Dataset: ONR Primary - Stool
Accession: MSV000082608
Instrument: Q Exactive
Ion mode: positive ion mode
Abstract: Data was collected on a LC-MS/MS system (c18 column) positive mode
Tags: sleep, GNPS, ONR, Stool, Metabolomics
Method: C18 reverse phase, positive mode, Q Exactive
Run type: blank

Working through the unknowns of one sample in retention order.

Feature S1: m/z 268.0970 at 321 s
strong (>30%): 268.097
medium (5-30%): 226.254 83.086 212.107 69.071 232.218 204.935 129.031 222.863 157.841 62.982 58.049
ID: The ion is C16H14NO3+. This scan alone may not settle the call.

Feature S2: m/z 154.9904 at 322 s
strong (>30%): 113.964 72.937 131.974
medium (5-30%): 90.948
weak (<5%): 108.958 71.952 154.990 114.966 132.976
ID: Likely inorganic or metal-containing ion.

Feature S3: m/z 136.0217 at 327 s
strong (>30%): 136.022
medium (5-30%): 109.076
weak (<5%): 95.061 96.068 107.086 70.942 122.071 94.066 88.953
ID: Likely inorganic or metal-containing ion. This scan alone may not settle the call.
